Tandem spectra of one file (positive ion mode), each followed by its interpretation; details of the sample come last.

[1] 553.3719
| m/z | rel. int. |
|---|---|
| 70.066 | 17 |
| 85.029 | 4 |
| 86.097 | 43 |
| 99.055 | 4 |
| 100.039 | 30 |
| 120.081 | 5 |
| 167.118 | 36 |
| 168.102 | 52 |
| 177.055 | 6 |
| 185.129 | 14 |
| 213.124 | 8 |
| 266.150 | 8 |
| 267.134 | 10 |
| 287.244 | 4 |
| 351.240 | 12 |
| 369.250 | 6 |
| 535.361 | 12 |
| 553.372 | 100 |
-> C27H49N6O6+; most likely C27H48N6O6 as [M+H]+. No structure assigned. Estimated probability 0.77. RT = 8.3 min.
Peak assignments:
  553.372 = C27H49N6O6+ precursor
  535.361 = C27H47N6O5+
  369.250 = C18H33N4O4+
  351.240 = C18H31N4O3+
  287.244 = C14H31N4O2+
  267.134 = C13H19N2O4+
  266.150 = C13H20N3O3+
  213.124 = C10H17N2O3+
  185.129 = C9H17N2O2+
  177.055 = C10H9O3+
  168.102 = C9H14NO2+
  167.118 = C9H15N2O+
  120.081 = C8H10N+
  100.039 = C4H6NO2+
  99.055 = C4H7N2O+
  86.097 = C5H12N+
  85.029 = C4H5O2+
  70.066 = C4H8N+

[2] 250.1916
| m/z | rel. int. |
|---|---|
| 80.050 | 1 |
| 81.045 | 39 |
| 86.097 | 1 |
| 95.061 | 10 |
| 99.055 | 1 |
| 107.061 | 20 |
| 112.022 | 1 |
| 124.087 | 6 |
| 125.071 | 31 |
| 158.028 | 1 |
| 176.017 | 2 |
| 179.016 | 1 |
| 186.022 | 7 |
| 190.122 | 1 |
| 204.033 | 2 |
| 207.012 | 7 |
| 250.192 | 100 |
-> Ion formula probably C14H24N3O+. Estimated probability 0.75. RT = 8.3 min.
Peak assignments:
  250.192 = C14H24N3O+ precursor
  125.071 = C6H9N2O+
  124.087 = C6H10N3+
  107.061 = C6H7N2+
  95.061 = C5H7N2+
  81.045 = C4H5N2+

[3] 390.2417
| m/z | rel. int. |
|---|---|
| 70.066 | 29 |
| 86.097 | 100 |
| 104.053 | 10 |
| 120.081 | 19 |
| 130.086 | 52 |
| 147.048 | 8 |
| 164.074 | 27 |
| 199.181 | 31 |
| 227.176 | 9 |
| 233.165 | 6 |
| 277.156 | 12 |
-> C18H36N3O4S+; most likely C18H35N3O4S as [M+H]+. No structure assigned. Estimated probability 0.86. RT = 8.5 min.
Peak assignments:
  227.176 = C12H23N2O2+
  199.181 = C11H23N2O+
  164.074 = C6H14NO2S+
  147.048 = C6H11O2S+
  130.086 = C6H12NO2+
  120.081 = C8H10N+
  104.053 = C4H10NS+
  86.097 = C5H12N+
  70.066 = C4H8N+

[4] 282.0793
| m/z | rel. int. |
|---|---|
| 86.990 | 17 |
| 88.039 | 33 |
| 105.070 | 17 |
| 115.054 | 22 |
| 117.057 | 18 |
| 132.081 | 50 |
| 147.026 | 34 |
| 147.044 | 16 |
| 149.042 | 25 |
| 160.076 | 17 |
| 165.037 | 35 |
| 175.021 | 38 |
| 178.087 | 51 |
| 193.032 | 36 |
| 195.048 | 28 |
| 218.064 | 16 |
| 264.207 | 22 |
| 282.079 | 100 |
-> Ion formula probably C13H16NO4S+. Estimated probability 0.78. RT = 8.5 min.
Peak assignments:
  282.079 = C13H16NO4S+ precursor
  218.064 = C12H12NOS+
  195.048 = C10H11O2S+
  193.032 = C10H9O2S+
  178.087 = C10H12NO2+
  175.021 = C10H7OS+
  165.037 = C9H9OS+
  160.076 = C10H10NO+
  149.042 = C9H9S+
  147.044 = C9H7O2+
  147.026 = C9H7S+
  132.081 = C9H10N+
  117.057 = C8H7N+•
  115.054 = C9H7+
  105.070 = C8H9+
  88.039 = C3H6NO2+
  86.990 = C3H3OS+

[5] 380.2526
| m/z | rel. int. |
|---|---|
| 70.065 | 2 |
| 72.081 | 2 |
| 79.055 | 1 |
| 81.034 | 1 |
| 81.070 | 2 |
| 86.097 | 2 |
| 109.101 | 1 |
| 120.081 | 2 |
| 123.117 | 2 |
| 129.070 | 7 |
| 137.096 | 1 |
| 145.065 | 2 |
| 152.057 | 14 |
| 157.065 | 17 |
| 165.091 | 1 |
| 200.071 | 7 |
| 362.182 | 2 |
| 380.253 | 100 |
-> C18H35N3NaO4+; most likely C18H35N3O4 as [M+Na]+. No structure assigned. This ion alone may not settle the call. Estimated probability 0.85. RT = 8.6 min.
Peak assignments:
  380.253 = C18H35N3NaO4+ precursor
  165.091 = C10H13O2+
  157.065 = C11H9O+
  145.065 = C10H9O+
  137.096 = C9H13O+
  129.070 = C10H9+
  123.117 = C9H15+
  120.081 = C8H10N+
  109.101 = C8H13+
  86.097 = C5H12N+
  81.070 = C6H9+
  81.034 = C5H5O+
  79.055 = C6H7+
  72.081 = C4H10N+
  70.065 = C4H8N+

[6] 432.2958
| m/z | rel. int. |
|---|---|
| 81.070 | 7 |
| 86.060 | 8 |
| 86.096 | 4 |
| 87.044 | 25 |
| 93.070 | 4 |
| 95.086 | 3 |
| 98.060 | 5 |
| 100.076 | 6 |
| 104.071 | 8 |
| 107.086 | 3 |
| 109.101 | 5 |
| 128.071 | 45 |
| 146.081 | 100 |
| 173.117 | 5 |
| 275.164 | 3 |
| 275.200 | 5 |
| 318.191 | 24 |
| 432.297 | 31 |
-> Ion formula probably C22H42NO7+. Estimated probability 0.76. RT = 8.8 min.
Peak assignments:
  432.297 = C22H42NO7+ precursor
  318.191 = C15H28NO6+
  173.117 = C9H17O3+
  146.081 = C6H12NO3+
  128.071 = C6H10NO2+
  109.101 = C8H13+
  104.071 = C4H10NO2+
  100.076 = C5H10NO+
  98.060 = C5H8NO+
  93.070 = C7H9+
  87.044 = C4H7O2+
  86.096 = C5H12N+
  86.060 = C4H8NO+
  81.070 = C6H9+

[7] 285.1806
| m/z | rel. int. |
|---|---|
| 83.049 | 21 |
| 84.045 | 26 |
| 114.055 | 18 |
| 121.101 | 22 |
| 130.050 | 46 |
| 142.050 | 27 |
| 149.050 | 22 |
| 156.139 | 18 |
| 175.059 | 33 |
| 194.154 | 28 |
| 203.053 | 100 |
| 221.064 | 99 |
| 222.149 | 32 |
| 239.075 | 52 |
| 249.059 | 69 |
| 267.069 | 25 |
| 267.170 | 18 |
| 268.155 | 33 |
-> The ion is C14H25N2O4+. This scan alone may not settle the call. Some main peaks are unassigned, so the spectrum may be mixed. RT = 8.8 min

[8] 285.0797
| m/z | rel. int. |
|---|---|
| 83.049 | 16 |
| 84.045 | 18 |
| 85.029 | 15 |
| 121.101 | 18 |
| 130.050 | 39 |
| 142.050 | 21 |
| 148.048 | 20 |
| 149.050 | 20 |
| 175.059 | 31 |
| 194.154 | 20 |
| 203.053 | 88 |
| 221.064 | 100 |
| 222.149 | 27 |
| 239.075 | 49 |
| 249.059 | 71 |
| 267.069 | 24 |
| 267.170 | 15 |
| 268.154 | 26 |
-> The ion is C12H14NO7+. The selected precursor is its M+1 isotope peak. RT = 8.8 min

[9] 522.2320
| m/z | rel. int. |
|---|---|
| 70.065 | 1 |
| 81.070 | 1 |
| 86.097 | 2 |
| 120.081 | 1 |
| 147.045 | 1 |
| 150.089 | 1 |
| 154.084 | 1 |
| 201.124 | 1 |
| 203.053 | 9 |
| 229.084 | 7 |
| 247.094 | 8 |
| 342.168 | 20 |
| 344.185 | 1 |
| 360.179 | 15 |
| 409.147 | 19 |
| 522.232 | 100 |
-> C24H37NNaO10+; most likely C24H37NO10 as [M+Na]+. No structure assigned. Estimated probability 0.90. RT = 8.9 min.
Peak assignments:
  522.232 = C24H37NNaO10+ precursor
  409.147 = C18H26NaO9+
  360.179 = C18H27NNaO5+
  342.168 = C18H25NNaO4+
  247.094 = C12H16NaO4+
  229.084 = C12H14NaO3+
  203.053 = C6H12NaO6+
  150.089 = C7H13NNaO+
  86.097 = C5H12N+

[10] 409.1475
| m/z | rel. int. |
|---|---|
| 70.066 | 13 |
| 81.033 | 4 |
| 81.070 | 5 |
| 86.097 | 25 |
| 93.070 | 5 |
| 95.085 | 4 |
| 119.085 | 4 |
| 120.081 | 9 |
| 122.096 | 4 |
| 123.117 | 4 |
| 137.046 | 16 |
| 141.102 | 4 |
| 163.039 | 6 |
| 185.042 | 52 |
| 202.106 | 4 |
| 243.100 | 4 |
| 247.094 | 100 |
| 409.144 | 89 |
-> Mass differences fit C6H10O5 to 247.094. Low-mass fragments fit 137.046 C5H5N4O+, 120.081 C8H10N+, 93.070 C7H9+, 86.097 C5H12N+, 70.066 C4H8N+. Commonly read as 86.097 (leucine or isoleucine immonium), though other structures fit. Ranked ion formulas (unconfirmed): C16H21N6O7+, score 0.15. RT = 8.9 min

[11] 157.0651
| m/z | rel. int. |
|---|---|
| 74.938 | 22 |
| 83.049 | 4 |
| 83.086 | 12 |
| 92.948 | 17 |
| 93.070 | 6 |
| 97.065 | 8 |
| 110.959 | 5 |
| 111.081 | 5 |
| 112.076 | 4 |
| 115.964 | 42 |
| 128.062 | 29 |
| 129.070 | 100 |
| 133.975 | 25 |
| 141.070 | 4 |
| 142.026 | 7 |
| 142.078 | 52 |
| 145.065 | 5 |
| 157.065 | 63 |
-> The ion is C11H9O+. RT = 8.9 min

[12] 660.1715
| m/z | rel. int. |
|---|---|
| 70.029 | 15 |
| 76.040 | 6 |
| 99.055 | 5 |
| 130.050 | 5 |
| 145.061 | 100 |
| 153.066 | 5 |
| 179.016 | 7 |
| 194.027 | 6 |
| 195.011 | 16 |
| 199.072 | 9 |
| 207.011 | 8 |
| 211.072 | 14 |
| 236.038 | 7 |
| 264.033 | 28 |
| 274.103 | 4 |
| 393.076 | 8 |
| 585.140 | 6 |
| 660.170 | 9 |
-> C26H34N3O15S+; most likely C26H33N3O15S as [M+H]+. No structure assigned. Estimated probability 0.88. RT = 8.9 min.
Peak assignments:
  660.170 = C26H34N3O15S+ precursor
  585.140 = C24H29N2O13S+
  393.076 = C17H17N2O7S+
  274.103 = C10H16N3O6+
  236.038 = C11H10NO3S+
  211.072 = C9H11N2O4+
  207.011 = C10H7O3S+
  199.072 = C8H11N2O4+
  195.011 = C9H7O3S+
  194.027 = C9H8NO2S+
  179.016 = C9H7O2S+
  153.066 = C7H9N2O2+
  145.061 = C5H9N2O3+
  130.050 = C5H8NO3+
  99.055 = C4H7N2O+
  76.040 = C2H6NO2+
  70.029 = C3H4NO+

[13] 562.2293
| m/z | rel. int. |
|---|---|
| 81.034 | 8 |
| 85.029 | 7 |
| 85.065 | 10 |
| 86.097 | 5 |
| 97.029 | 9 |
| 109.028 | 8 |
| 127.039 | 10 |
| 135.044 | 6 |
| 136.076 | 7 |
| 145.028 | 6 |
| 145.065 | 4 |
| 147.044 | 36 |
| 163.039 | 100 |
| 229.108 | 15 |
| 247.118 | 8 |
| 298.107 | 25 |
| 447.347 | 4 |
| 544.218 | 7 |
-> Ion formula probably C28H36NO11+. Estimated probability 0.86. RT = 9.0 min.
Peak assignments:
  544.218 = C28H34NO10+
  298.107 = C17H16NO4+
  247.118 = C11H19O6+
  229.108 = C11H17O5+
  163.039 = C9H7O3+
  147.044 = C9H7O2+
  145.065 = C10H9O+
  145.028 = C9H5O2+
  135.044 = C8H7O2+
  127.039 = C6H7O3+
  109.028 = C6H5O2+
  97.029 = C5H5O2+
  85.065 = C5H9O+
  85.029 = C4H5O2+
  81.034 = C5H5O+

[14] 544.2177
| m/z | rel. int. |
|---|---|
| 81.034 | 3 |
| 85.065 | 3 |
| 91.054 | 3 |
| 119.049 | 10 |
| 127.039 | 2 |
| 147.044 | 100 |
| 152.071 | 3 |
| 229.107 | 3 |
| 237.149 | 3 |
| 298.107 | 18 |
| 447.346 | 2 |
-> Ion formula probably C28H34NO10+. Estimated probability 0.86. RT = 9.1 min.
Peak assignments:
  298.107 = C17H16NO4+
  147.044 = C9H7O2+
  119.049 = C8H7O+

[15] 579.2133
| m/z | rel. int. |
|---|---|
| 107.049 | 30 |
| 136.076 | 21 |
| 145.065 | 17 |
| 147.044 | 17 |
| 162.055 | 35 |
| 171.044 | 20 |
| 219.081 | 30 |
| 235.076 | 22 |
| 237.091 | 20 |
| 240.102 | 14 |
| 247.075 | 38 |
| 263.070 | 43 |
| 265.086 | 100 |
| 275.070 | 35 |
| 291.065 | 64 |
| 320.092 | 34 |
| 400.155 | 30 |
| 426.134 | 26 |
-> Ranked ion formulas (unconfirmed): C34H31N2O7+, score 0.61. If right, neutral C34H30N2O7, [M+H]+. Assuming C34H31N2O7+: fragment formulas: 426.134 C26H20NO5+, 400.155 C25H22NO4+, 320.092 C19H14NO4+, 291.065 C18H11O4+, 275.070 C18H11O3+, 265.086 C17H13O3+, 263.070 C17H11O3+, 247.075 C17H11O2+, 240.102 C15H14NO2+, 237.091 C16H13O2+, 235.076 C16H11O2+, 219.081 C16H11O+, 171.044 C11H7O2+, 162.055 C9H8NO2+, 147.044 C9H7O2+, 145.065 C10H9O+, 136.076 C8H10NO+, 107.049 C7H7O+. RT = 9.2 min

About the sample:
Organism: Solanum lycopersicum
MS platform: Q Exactive
Preparation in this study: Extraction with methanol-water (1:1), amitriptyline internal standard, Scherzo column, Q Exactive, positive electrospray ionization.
This injection: method: Scherzo column, positive ESI, Q Exactive; material: Endocarp; extract: methanol-water (1:1)
Project: Tomato Endophyte Positive Mode
Tags: Tomato, Endophyte
Accession: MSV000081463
